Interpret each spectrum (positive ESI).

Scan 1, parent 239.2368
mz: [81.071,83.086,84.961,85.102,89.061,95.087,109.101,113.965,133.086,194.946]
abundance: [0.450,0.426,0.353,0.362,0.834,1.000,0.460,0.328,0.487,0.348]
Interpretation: Ion formula probably C16H31O+. The call may need more than this one scan. RT 692 s.

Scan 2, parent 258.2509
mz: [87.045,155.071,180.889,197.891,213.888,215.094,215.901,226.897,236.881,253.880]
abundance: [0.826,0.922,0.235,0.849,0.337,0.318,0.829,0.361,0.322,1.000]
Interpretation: No annotation. RT 699 s.

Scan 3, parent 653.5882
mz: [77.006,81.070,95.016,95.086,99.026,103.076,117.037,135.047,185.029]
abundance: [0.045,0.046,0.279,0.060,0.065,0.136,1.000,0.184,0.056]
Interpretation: Fragments with one fitting formula: 103.076 C5H11O2+, 95.086 C7H11+. RT 509 s.

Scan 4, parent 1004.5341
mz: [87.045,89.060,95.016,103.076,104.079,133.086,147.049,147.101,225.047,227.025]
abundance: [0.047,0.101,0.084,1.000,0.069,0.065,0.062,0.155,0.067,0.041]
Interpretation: Fragments with one fitting formula: 103.076 C5H11O2+, 89.060 C4H9O2+. RT 644 s.

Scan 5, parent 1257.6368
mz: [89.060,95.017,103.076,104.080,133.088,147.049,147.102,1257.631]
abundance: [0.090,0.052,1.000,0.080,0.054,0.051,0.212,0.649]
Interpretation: Fragments with one fitting formula: 103.076 C5H11O2+, 89.060 C4H9O2+. RT 553 s.

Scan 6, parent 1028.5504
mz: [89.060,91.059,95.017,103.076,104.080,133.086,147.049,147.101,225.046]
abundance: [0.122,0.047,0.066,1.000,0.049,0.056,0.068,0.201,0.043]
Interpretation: Fragments with one fitting formula: 103.076 C5H11O2+, 89.060 C4H9O2+. RT 644 s.

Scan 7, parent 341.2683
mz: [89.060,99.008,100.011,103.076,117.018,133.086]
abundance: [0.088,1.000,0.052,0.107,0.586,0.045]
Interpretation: [M+H]+ of C20H36O4, probably Bis(2-ethylhexyl), CCCCC(CC)COC(=O)C=CC(=O)OCC(CC)CCCC. Class: Fatty Acyls. Estimated probability 0.76. RT 521 s.
Ranked candidates for C20H36O4 [M+H]+: Bis(2-ethylhexyl), CCCCC(CC)COC(=O)C=CC(=O)OCC(CC)CCCC 0.76 | not listed 0.24
Peak assignments: 99.008: C4H3O3+ | 103.076: C5H11O2+ | 117.018: C4H5O4+

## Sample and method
Organism: Homo sapiens
MS platform: Q Exactive
Study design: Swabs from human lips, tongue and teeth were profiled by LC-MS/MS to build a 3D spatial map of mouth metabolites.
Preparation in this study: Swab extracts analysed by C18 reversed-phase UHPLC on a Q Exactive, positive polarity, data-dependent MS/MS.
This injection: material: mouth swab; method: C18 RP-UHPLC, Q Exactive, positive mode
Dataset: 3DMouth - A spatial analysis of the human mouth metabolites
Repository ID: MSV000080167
